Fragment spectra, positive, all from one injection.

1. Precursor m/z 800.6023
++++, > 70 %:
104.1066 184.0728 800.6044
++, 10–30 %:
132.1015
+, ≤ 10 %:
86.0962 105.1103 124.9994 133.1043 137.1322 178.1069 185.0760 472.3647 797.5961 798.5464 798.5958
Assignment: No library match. No formula scored well. By mass alone: 104.1066 C5H14NO+, 86.0962 C5H12N+. Commonly read as 104.1066 (choline), though other structures fit. Eluted at 1042 s.

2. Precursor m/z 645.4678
++++, > 70 %:
503.4456
+++, 30–70 %:
504.4496
++, 10–30 %:
95.0853 [C7H11+] 129.0544 [C6H9O3+] 137.1316 645.4677 [precursor]
+, ≤ 10 %:
81.0695 [C6H9+] 83.0850 [C6H11+] 93.0692 [C7H9+] 97.1007 [C7H13+] 107.0851 [C8H11+] 109.1005 [C8H13+] 121.1005 [C9H13+] 123.1157 [C9H15+] 133.1009 [C10H13+] 135.1169 [C10H15+] 145.1019 147.1157 [C11H15+] 216.0635 411.3987 472.4505 505.4535 643.5200
Assignment: Ion formula probably C37H66NaO7+. Eluted at 1043 s.

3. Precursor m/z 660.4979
++++, > 70 %:
660.4995 [precursor]
+++, 30–70 %:
95.0850 [C7H11+] 137.1322
+, ≤ 10 %:
81.0695 [C6H9+] 109.1003 [C8H13+] 123.1169 [C9H15+] 138.1352 368.2574 [C24H34NO2+] 506.3632 [C33H48NO3+] 524.3742 [C33H50NO4+] 642.4897 [C43H64NO3+ (H2O lost)] 658.4836
Assignment: C43H66NO4+; most likely C43H65NO4 as [M+H]+. No structure assigned. Eluted at 1045 s.

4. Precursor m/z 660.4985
++++, > 70 %:
660.4996 [precursor]
+++, 30–70 %:
137.1322
++, 10–30 %:
81.0695 [C6H9+] 95.0854 [C7H11+]
+, ≤ 10 %:
109.1015 [C8H13+] 123.1162 [C9H15+] 138.1357 506.3632 [C33H48NO3+] 524.3755 [C33H50NO4+]
Assignment: C43H66NO4+; most likely C43H65NO4 as [M+H]+. No structure assigned. Eluted at 1046 s.

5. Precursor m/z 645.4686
++++, > 70 %:
503.4461
+++, 30–70 %:
504.4498
++, 10–30 %:
95.0853 [C7H11+] 129.0545 [C6H9O3+] 137.1324 645.4689 [precursor]
+, ≤ 10 %:
79.0543 [C6H7+] 81.0695 [C6H9+] 83.0857 [C6H11+] 107.0853 [C8H11+] 109.1012 [C8H13+] 119.0853 [C9H11+] 121.1011 [C9H13+] 123.1161 [C9H15+] 131.0852 [C10H11+] 135.1166 [C10H15+] 472.4534 505.4527
Assignment: Ion formula probably C37H66NaO7+. Eluted at 1047 s.

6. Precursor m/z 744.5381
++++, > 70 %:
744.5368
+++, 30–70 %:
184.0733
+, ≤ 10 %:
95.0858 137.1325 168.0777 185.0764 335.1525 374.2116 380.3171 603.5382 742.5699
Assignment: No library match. No formula scored well. By mass alone: 95.0858 C7H11+. Eluted at 1047 s.

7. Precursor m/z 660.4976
++++, > 70 %:
660.4989 [precursor]
+++, 30–70 %:
137.1319
++, 10–30 %:
81.0693 [C6H9+] 95.0853 [C7H11+]
+, ≤ 10 %:
109.0995 123.1161 [C9H15+] 138.1357 368.2602 [C24H34NO2+] 506.3627 [C33H48NO3+] 642.4909 [C43H64NO3+ (H2O lost)]
Assignment: C43H66NO4+; most likely C43H65NO4 as [M+H]+. No structure assigned. Eluted at 1048 s.

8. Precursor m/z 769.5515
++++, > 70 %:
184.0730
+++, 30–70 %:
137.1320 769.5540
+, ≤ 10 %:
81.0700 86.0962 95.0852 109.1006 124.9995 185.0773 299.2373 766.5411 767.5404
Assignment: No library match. No formula scored well. By mass alone: 95.0852 C7H11+. Eluted at 1049 s.

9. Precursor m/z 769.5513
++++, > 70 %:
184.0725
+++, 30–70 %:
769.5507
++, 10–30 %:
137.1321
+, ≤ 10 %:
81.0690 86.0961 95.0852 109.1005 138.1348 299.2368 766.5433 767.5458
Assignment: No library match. No formula scored well. By mass alone: 95.0852 C7H11+. Eluted at 1050 s.

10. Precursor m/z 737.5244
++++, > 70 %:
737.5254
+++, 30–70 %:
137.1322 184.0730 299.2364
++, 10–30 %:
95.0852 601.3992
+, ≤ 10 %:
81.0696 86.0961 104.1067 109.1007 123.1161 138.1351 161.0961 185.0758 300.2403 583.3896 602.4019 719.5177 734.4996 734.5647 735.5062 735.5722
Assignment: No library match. Ranked ion formulas (unconfirmed): C48H69N2O4+, score 0.26. By mass alone: 109.1007 C8H13+, 95.0852 C7H11+, 81.0696 C6H9+. Eluted at 1058 s.

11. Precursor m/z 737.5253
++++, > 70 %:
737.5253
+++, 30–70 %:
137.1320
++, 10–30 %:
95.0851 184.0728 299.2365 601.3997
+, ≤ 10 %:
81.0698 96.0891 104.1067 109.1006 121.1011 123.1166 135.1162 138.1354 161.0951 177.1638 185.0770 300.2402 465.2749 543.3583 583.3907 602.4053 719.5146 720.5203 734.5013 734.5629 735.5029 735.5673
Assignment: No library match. Ranked ion formulas (unconfirmed): C48H69N2O4+, score 0.13. Precursor loses H2O to 719.5146. By mass alone: 95.0851 C7H11+, 81.0698 C6H9+. Eluted at 1060 s.

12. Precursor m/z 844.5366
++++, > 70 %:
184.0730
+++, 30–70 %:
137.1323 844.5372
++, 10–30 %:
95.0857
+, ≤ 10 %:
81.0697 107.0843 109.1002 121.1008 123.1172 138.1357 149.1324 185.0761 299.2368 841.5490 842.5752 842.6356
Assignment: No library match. No formula scored well. By mass alone: 95.0857 C7H11+, 81.0697 C6H9+. Eluted at 1062 s.

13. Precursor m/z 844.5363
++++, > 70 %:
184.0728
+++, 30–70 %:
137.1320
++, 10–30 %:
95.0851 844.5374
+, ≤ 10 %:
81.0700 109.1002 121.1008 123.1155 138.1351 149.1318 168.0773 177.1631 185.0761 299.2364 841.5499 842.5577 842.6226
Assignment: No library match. No formula scored well. By mass alone: 95.0851 C7H11+. Eluted at 1063 s.

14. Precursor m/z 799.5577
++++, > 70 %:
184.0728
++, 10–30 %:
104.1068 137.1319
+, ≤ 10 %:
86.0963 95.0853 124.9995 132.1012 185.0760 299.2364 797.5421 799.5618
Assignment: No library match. No formula scored well. By mass alone: 104.1068 C5H14NO+. Eluted at 1071 s.

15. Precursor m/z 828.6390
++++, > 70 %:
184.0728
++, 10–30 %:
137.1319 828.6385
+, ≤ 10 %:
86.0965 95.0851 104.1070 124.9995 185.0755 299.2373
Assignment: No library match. No formula scored well. By mass alone: 104.1070 C5H14NO+. Eluted at 1077 s.

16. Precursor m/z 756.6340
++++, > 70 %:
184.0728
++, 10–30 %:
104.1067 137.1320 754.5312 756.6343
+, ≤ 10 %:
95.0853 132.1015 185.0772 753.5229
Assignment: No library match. No formula scored well. By mass alone: 104.1067 C5H14NO+, 95.0853 C7H11+. Commonly read as 104.1067 (choline), though other structures fit. Eluted at 1079 s.

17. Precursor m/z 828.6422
++++, > 70 %:
184.0726 [C5H15NO4P+]
++, 10–30 %:
137.1318 828.6419 [precursor]
+, ≤ 10 %:
81.0693 86.0960 95.0850 [C7H11+] 104.1067 [C5H14NO+] 109.1013 123.1169 124.9994 132.1010 185.0757 299.2367 [C21H31O+]
Assignment: Ion formula probably C47H91NO8P+. A better scan would help confirm this. Eluted at 1088 s.

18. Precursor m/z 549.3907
++++, > 70 %:
489.3693 [C32H50NaO2+ (C2H4O2 lost)] 549.3903 [precursor]
+++, 30–70 %:
429.3485
++, 10–30 %:
430.3511 490.3723
+, ≤ 10 %:
93.0697 [C7H9+] 95.0848 [C7H11+] 105.0689 [C8H9+] 107.0846 [C8H11+] 109.1004 [C8H13+] 121.1003 [C9H13+] 123.1168 [C9H15+] 135.1157 [C10H15+] 491.3771
Assignment: Ion formula probably C34H54NaO4+. Eluted at 1089 s.

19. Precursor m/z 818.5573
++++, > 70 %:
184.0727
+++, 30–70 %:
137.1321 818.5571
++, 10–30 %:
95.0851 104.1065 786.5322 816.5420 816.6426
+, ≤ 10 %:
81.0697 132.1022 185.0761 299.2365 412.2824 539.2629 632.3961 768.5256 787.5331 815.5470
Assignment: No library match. No formula scored well. Precursor loses CH4O to 786.5322. By mass alone: 104.1065 C5H14NO+, 95.0851 C7H11+. Commonly read as 104.1065 (choline), though other structures fit. Eluted at 1092 s.

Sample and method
Organism: Dictyonella (sponge)
Setting: Solomon Islands
Material: frozen sponge tissue
Extract: dichloromethane-methanol (1:1)
Method: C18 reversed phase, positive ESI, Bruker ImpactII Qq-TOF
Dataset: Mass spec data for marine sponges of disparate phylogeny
Keywords: Marine sponge, Natural products
